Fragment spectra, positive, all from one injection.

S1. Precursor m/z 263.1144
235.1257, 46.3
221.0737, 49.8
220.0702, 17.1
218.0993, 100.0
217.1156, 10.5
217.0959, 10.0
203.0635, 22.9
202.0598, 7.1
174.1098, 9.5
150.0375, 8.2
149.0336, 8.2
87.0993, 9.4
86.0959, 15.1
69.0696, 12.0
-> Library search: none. No formula scored well. Fragments with one fitting formula: 86.0959 C5H12N+, 69.0696 C5H9+. Commonly read as 86.0959 (leucine or isoleucine immonium), though other structures fit. RT = 3.7 min

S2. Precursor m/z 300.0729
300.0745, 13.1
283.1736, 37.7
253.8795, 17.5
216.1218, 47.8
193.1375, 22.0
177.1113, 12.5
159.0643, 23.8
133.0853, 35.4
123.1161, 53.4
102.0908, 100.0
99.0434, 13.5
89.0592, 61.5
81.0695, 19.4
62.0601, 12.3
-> Best ion formula, uncertain: C13H15KN3O3+. This ion alone may not settle the call. RT = 3.7 min

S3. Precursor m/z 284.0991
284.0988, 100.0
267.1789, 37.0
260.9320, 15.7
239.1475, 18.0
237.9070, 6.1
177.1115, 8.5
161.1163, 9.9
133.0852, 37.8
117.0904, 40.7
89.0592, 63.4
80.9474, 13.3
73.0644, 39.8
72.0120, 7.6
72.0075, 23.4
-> The ion is C13H15N3NaO3+. This ion alone may not settle the call. RT = 3.7 min

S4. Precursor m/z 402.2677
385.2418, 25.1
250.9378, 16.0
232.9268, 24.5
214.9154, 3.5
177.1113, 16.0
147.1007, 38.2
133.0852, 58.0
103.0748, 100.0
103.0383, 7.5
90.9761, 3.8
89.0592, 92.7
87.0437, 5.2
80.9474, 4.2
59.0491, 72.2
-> Likely COCCOCCOCCOCCOCCOCCOCCOCCO (C17H36O9, [M+NH4]+). RT = 4.0 min.
Chance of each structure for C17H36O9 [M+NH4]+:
0.74 COCCOCCOCCOCCOCCOCCOCCOCCO
0.26 none of these
Peaks:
m/z 59.0491 C3H7O+
m/z 87.0437 C4H7O2+
m/z 89.0592 C4H9O2+
m/z 103.0383 C4H7O3+
m/z 103.0748 C5H11O2+ (piece *CCOCCOC)
m/z 133.0852 C6H13O3+
m/z 147.1007 C7H15O3+ (piece *CCOCCOCCOC)
m/z 177.1113 C8H17O4+
m/z 385.2418 C17H37O9+ (loss of NH3)

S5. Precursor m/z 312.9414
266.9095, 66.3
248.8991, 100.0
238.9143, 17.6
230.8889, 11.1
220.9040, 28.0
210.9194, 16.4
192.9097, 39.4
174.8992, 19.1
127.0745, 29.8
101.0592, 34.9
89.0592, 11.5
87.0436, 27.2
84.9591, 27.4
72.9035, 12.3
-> Likely inorganic or metal-containing ion. RT = 4.1 min

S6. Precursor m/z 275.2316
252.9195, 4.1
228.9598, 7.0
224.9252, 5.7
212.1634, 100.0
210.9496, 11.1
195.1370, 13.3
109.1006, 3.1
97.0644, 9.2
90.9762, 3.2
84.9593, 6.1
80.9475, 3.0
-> Best ion formula, uncertain: C14H31N2O3+. RT = 4.2 min.
Peaks:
m/z 97.0644 C6H9O+ (loss of C8H22N2O2)
m/z 212.1634 C12H22NO2+ (loss of C2H9NO)

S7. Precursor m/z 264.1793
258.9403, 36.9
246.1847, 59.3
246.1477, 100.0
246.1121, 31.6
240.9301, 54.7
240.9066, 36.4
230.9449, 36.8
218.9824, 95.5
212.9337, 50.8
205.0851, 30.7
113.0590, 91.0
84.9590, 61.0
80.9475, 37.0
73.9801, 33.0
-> Best ion formula, uncertain: C12H26NO5+. This ion alone may not settle the call. RT = 4.4 min

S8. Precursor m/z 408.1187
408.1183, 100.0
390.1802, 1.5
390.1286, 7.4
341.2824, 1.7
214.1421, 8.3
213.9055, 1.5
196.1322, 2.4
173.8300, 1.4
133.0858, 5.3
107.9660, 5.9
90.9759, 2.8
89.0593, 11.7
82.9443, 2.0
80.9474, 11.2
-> The ion is C21H23KNO5+. This ion alone may not settle the call. RT = 4.6 min

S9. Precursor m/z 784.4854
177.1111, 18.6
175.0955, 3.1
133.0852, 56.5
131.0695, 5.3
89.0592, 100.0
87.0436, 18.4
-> Likely HO-PEG17-OH, OCCOCCOCCOCCOCCOCCOCCOCCOCCOCCOCCOCCOCCOCCOCCOCCOCCO (C34H70O18, [M+NH4]+). Likely class: Organooxygen compounds. RT = 4.8 min.
Chance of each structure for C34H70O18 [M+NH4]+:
0.87 HO-PEG17-OH, OCCOCCOCCOCCOCCOCCOCCOCCOCCOCCOCCOCCOCCOCCOCCOCCOCCO
0.13 none of these
Peaks:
m/z 87.0436 C4H7O2+
m/z 89.0592 C4H9O2+ (piece *CCOCCO)
m/z 131.0695 C6H11O3+
m/z 133.0852 C6H13O3+ (piece *CCOCCOCCO)
m/z 177.1111 C8H17O4+ (piece *CCOCCOCCOCCO)

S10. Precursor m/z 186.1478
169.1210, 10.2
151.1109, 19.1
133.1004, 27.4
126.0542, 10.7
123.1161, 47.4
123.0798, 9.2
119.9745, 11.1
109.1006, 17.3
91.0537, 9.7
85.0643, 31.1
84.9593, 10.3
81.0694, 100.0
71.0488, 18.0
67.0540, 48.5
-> C10H20NO2+; most likely C10H16O2 as [M+NH4]+. No structure assigned. RT = 4.9 min.
Peaks:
m/z 67.0540 C5H7+ (loss of C5H13NO2)
m/z 71.0488 C4H7O+ (loss of C6H13NO)
m/z 81.0694 C6H9+ (loss of C4H11NO2)
m/z 85.0643 C5H9O+ (loss of C5H11NO)
m/z 91.0537 C7H7+ (loss of C3H13NO2)
m/z 109.1006 C8H13+ (loss of C2H7NO2)
m/z 123.0798 C8H11O+ (loss of C2H9NO)
m/z 123.1161 C9H15+ (loss of CH5NO2)
m/z 133.1004 C10H13+ (loss of 2 H2O + NH3)
m/z 151.1109 C10H15O+ (loss of H2O + NH3)
m/z 169.1210 C10H17O2+ (loss of NH3)

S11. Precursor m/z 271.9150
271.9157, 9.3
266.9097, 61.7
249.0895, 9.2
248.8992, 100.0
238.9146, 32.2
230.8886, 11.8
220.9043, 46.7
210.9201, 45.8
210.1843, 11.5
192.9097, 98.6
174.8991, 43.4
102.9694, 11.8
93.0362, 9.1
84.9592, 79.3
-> Likely inorganic or metal-containing ion. RT = 4.9 min

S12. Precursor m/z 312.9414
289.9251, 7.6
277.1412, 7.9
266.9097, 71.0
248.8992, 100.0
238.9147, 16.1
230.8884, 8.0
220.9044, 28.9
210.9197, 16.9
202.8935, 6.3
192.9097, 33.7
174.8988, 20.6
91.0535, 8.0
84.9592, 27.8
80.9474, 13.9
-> Likely inorganic or metal-containing ion. RT = 4.9 min

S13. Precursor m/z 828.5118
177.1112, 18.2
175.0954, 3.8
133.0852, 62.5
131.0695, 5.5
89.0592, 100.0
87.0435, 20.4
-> Likely OCCOCCOCCOCCOCCOCCOCCOCCOCCOCCOCCOCCOCCOCCOCCOCCOCCOCCO (C36H74O19, [M+NH4]+). RT = 4.9 min.
Chance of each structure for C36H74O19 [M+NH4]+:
0.70 OCCOCCOCCOCCOCCOCCOCCOCCOCCOCCOCCOCCOCCOCCOCCOCCOCCOCCO
0.30 none of these
Peaks:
m/z 87.0435 C4H7O2+
m/z 89.0592 C4H9O2+ (piece *CCOCCO)
m/z 131.0695 C6H11O3+
m/z 133.0852 C6H13O3+ (piece *CCOCCOCCO)
m/z 177.1112 C8H17O4+ (piece *CCOCCOCCOCCO)

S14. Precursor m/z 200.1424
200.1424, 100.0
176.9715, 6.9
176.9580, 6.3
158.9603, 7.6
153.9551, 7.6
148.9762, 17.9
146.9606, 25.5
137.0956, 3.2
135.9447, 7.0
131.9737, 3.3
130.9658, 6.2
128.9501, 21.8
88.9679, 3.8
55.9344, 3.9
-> Likely inorganic or metal-containing ion. RT = 5.0 min

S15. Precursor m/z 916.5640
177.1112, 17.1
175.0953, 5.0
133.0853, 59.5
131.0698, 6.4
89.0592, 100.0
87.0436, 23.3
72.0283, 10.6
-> Likely OCCOCCOCCOCCOCCOCCOCCOCCOCCOCCOCCOCCOCCOCCOCCOCCOCCOCCOCCOCCO (C40H82O21, [M+NH4]+). RT = 5.1 min.
Chance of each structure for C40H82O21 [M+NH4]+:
0.77 OCCOCCOCCOCCOCCOCCOCCOCCOCCOCCOCCOCCOCCOCCOCCOCCOCCOCCOCCOCCO
0.23 none of these
Peaks:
m/z 87.0436 C4H7O2+
m/z 89.0592 C4H9O2+ (piece *CCOCCO)
m/z 131.0698 C6H11O3+
m/z 133.0853 C6H13O3+ (piece *CCOCCOCCO)
m/z 175.0953 C8H15O4+
m/z 177.1112 C8H17O4+ (piece *CCOCCOCCOCCO)

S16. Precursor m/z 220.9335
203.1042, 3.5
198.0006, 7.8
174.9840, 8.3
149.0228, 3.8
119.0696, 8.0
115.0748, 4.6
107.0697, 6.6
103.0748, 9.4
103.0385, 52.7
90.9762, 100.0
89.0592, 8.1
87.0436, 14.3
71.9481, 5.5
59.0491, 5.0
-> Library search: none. No formula scored well. RT = 5.3 min

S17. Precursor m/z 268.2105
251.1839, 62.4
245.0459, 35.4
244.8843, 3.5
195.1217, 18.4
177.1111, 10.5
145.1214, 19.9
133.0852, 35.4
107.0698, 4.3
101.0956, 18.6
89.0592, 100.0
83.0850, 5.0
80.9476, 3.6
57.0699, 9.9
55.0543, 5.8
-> Likely Tetraethyleneglycol monobutyl ether, CCCCOCCOCCOCCOCCO (C12H26O5, [M+NH4]+). RT = 5.4 min.
Chance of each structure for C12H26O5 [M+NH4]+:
0.90 Tetraethyleneglycol monobutyl ether, CCCCOCCOCCOCCOCCO
0.10 none of these
Peaks:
m/z 55.0543 C4H7+
m/z 57.0699 C4H9+ (piece *CCCC)
m/z 83.0850 C6H11+ (loss of C6H19NO5)
m/z 89.0592 C4H9O2+ (piece *CCOCCO)
m/z 101.0956 C6H13O+ (piece *CCOCCCC)
m/z 107.0698 C4H11O3+ (piece *OCCOCCO)
m/z 133.0852 C6H13O3+ (piece *CCOCCOCCO)
m/z 145.1214 C8H17O2+ (piece *CCOCCOCCCC)
m/z 195.1217 C8H19O5+ (piece *OCCOCCOCCOCCO)
m/z 251.1839 C12H27O5+ (loss of NH3)

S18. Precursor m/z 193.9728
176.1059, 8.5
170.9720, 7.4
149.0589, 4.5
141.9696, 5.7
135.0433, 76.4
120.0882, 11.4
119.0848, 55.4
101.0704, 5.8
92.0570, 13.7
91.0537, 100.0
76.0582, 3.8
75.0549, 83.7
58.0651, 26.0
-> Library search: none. No formula scored well. RT = 5.5 min

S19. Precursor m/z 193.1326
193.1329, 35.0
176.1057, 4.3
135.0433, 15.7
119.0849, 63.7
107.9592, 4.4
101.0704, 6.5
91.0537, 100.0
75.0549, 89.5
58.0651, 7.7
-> [M+H]+ of C11H16N2O; best candidate, uncertain: 1-methyl-1-(1-phenylpropan-2-yl)urea, CC(Cc1ccccc1)N(C)C(N)=O. RT = 5.5 min.
Chance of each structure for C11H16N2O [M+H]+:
0.64 1-methyl-1-(1-phenylpropan-2-yl)urea, CC(Cc1ccccc1)N(C)C(N)=O
0.36 none of these
Peaks:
m/z 58.0651 C3H8N+ (loss of C8H9NO)
m/z 75.0549 C2H7N2O+ (loss of C9H10)
m/z 91.0537 C7H7+ (loss of C4H10N2O)
m/z 101.0704 C4H9N2O+ (loss of C7H8)
m/z 119.0849 C9H11+ (loss of C2H6N2O)
m/z 176.1057 C11H14NO+ (loss of NH3)
m/z 193.1329 C11H17N2O+ (precursor)

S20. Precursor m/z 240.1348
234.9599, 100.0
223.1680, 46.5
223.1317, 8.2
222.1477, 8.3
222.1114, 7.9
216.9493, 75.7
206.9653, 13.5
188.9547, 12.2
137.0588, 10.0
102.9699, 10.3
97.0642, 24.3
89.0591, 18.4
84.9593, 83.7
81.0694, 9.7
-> Best ion formula, uncertain: C11H23KNO2+. This ion alone may not settle the call. Much of the strong signal is not assigned to this ion. RT = 5.6 min

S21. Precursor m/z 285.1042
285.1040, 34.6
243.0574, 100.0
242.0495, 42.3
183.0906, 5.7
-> Best ion formula, uncertain: C16H17N2OS+. RT = 5.9 min.
Peaks:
m/z 183.0906 C12H11N2+ (loss of C4H6OS)
m/z 242.0495 C13H10N2OS+•
m/z 243.0574 C13H11N2OS+ (loss of C3H6)
m/z 285.1040 C16H17N2OS+ (precursor)

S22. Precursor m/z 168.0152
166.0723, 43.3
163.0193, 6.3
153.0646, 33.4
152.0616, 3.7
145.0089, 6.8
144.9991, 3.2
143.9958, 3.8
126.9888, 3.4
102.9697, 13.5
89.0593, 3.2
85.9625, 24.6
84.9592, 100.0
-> Likely inorganic or metal-containing ion. RT = 6.1 min

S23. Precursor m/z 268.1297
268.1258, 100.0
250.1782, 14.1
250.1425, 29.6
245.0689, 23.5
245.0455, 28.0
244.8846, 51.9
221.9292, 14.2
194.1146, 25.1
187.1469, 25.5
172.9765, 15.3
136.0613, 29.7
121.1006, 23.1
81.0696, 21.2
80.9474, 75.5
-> The ion is C12H23KNO3+. This ion alone may not settle the call. RT = 6.2 min

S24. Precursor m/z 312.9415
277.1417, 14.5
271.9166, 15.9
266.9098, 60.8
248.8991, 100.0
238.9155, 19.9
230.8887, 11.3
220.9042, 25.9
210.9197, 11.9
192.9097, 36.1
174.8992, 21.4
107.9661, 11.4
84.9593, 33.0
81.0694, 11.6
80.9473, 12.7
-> Likely inorganic or metal-containing ion. RT = 6.3 min

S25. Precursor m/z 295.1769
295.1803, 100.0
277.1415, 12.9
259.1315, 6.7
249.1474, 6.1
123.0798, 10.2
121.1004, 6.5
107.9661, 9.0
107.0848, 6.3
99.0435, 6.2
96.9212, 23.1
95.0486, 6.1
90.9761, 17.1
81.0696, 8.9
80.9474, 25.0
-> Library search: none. No formula scored well. Fragments with one fitting formula: 123.0798 C8H11O+, 121.1004 C9H13+, 107.0848 C8H11+, 95.0486 C6H7O+, 81.0696 C6H9+. RT = 6.5 min

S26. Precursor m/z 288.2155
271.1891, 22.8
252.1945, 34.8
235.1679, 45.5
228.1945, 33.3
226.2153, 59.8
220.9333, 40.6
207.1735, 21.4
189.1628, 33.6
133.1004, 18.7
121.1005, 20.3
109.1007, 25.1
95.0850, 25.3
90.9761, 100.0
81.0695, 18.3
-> The ion is C15H30NO4+. RT = 6.5 min.
Peaks:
m/z 81.0695 C6H9+
m/z 95.0850 C7H11+ (loss of C8H19NO4)
m/z 109.1007 C8H13+ (loss of C7H17NO4)
m/z 121.1005 C9H13+ (loss of C6H17NO4)
m/z 133.1004 C10H13+ (loss of C5H17NO4)
m/z 189.1628 C14H21+ (loss of CH9NO4)
m/z 207.1735 C14H23O+ (loss of CH7NO3)
m/z 226.2153 C14H28NO+ (loss of CH2O3)
m/z 228.1945 C13H26NO2+ (loss of C2H4O2)
m/z 235.1679 C15H23O2+ (loss of 2 H2O + NH3)
m/z 252.1945 C15H26NO2+ (loss of 2 H2O)
m/z 271.1891 C15H27O4+ (loss of NH3)

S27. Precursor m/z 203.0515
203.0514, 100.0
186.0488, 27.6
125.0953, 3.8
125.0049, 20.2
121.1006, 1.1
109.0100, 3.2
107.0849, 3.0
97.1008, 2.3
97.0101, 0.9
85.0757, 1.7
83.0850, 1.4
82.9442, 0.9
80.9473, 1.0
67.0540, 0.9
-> [M+H]+ of C12H10OS; probably Diphenylsulfoxide, [O-][S+](c1ccccc1)c1ccccc1 or a near isomer. RT = 6.6 min.
Chance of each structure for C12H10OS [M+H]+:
0.31 Diphenylsulfoxide, [O-][S+](c1ccccc1)c1ccccc1
0.69 none of these
Peaks:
m/z 109.0100 C6H5S+ (loss of C6H6O)
m/z 125.0049 C6H5OS+ (loss of C6H6)
m/z 186.0488 C12H10S+•
m/z 203.0514 C12H11OS+ (precursor)

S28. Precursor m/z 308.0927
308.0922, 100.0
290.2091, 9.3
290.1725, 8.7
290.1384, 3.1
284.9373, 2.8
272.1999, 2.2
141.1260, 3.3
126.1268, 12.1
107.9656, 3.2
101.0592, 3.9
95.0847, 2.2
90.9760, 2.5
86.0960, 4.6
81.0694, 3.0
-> The ion is C11H19KN5OS+. This ion alone may not settle the call. RT = 6.7 min

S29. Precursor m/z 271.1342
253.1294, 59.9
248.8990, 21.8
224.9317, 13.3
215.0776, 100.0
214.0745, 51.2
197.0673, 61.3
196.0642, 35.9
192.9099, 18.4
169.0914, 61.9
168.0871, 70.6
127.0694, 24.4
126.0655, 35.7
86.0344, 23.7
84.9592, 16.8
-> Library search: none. No formula scored well. Fragments with one fitting formula: 168.0871 C6H10N5O+, 126.0655 C5H8N3O+. RT = 6.7 min

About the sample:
Run type: blank
Method: laboratory 30
Data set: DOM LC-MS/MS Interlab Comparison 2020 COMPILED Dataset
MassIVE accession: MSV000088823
